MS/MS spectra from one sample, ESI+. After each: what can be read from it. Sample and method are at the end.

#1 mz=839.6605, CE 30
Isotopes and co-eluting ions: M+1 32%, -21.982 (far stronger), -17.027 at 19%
100.8582;1
146.9819;8 C2H5NaO4P+
184.0735;2
220.2565;2
378.3170;1
397.3036;1
428.2515;1
538.7291;2
616.6057;1
656.5948;100
656.7405;2
657.5983;14
780.4485;1
780.5869;77 C43H84NNaO7P+ loss of C3H9N
781.5859;10
839.6619;18 precursor
-> Probably SM 41:1;O3, C46H93N2O7P, as [M+Na]+. Retention time: 16.8 min.

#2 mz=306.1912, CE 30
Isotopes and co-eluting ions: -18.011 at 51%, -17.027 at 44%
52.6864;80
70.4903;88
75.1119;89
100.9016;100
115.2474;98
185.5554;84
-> Ion formula probably C14H28NO6+. Another ion of the same compound would help confirm this. Much of the strong signal is not assigned to this ion. Retention time: 16.8 min.

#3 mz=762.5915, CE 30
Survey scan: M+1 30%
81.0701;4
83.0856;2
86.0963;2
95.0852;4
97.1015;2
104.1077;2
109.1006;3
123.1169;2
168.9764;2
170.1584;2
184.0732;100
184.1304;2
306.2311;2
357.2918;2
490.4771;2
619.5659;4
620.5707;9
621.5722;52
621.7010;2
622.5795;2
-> Ion formula probably C42H83NO8P+. What was isolated is the M+2 isotope of that ion. Retention time: 16.8 min.

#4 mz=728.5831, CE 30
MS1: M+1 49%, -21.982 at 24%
205.3082;39
223.9812;42
409.3316;100 C25H45O4+
-> Ion formula probably C45H78NO6+. Retention time: 16.9 min.

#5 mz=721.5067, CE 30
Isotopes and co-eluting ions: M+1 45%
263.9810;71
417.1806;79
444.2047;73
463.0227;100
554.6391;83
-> Ion formula probably C44H70N2O4P+. Another ion of the same compound would help confirm this. Much of the strong signal is not assigned to this ion. Retention time: 16.8 min.

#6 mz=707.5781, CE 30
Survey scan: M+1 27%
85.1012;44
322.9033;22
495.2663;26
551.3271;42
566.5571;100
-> Ion formula C39H81NO7P+; adduct and structure open. What was isolated is the M+1 isotope of that ion. Retention time: 16.8 min.

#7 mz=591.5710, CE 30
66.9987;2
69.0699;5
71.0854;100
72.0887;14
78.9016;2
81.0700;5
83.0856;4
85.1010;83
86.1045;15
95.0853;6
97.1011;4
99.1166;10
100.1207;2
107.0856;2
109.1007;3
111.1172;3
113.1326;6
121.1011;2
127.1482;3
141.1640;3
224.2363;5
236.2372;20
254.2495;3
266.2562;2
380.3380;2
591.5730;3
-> Ranked ion formulas (unconfirmed): C39H75O3+ (64% of fragment height). Under C39H75O3+: assigned ions: 113.1326 C8H17+, 99.1166 C7H15+, 95.0853 C7H11+, 85.1010 C6H13+, 81.0700 C6H9+, 71.0854 C5H11+, 69.0699 C5H9+. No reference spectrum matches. Retention time: 16.9 min.

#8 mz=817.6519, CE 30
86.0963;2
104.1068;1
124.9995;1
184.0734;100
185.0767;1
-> [M+H]+ of PC 38:1, C46H90NO8P. What was isolated is the M+1 isotope of that ion. The spectrum may be mixed. Retention time: 16.8 min.

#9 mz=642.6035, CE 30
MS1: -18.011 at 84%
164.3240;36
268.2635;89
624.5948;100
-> Ion formula probably C39H80NO5+. This scan alone may not settle the call. Retention time: 16.8 min.

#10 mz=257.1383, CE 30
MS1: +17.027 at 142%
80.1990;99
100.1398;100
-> Ion formula probably C13H21O5+. Another ion of the same compound would help confirm this. Retention time: 16.9 min.

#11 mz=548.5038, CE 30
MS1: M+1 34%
59.0605;10
107.0490;91 C7H7O+
146.9851;7
149.0597;100 C9H9O2+
163.1113;14 C11H15O+
167.0707;31 C9H11O3+
278.1888;8
492.2574;12
-> Likely Irganox 1076, CCCCCCCCCCCCCCCCCCOC(=O)CCc1cc(C(C)(C)C)c(O)c(C(C)(C)C)c1 or a close isomer (C35H62O3, [M+NH4]+). Class: Fatty Acyls. Retention time: 16.8 min.
Candidates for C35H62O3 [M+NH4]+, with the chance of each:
  Irganox 1076, CCCCCCCCCCCCCCCCCCOC(=O)CCc1cc(C(C)(C)C)c(O)c(C(C)(C)C)c1 (80%)
  something else (20%)

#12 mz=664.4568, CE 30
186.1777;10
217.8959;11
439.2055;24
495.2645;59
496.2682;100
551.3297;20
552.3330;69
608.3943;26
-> Ion formula C42H64O4P+; adduct and structure open. What was isolated is the M+1 isotope of that ion. The spectrum may be mixed. Retention time: 16.8 min.

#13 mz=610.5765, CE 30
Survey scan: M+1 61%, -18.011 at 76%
236.2366;100 C16H30N+
304.6895;14
328.1615;16
-> Ion formula probably C38H76NO4+. Retention time: 16.8 min.

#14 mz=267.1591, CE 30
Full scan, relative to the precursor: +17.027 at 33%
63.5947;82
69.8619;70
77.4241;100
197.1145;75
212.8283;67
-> Ion formula probably C15H23O4+. This scan alone may not settle the call. Much of the strong signal is not assigned to this ion. Retention time: 16.8 min.

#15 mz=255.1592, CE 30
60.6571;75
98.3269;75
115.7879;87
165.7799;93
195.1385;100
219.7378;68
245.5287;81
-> Ion formula probably C14H23O4+. This scan alone may not settle the call. Much of the strong signal is not assigned to this ion. The spectrum may be mixed. Retention time: 16.9 min.

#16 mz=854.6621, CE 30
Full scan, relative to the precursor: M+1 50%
124.9999;2
184.0732;100 C5H15NO4P+
854.6631;2 precursor
-> Ion C49H93NO8P+, likely [M+H]+ of C49H92NO8P; structure open. Class: Glycerophospholipids. Retention time: 16.9 min.

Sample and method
Species: Caenorhabditis elegans
Acquired on: Thermo Orbitrap ID-X Tribrid
Study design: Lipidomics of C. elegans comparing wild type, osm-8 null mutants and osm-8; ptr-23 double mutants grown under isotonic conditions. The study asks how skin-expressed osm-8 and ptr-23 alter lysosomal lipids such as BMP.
Material: whole worms (day 1 adults)
Method: positive mode lipidomics, C18
Medium: NGM plates with OP50, 51 mM NaCl
Genotype: wild type
Time: day 1 adult
Data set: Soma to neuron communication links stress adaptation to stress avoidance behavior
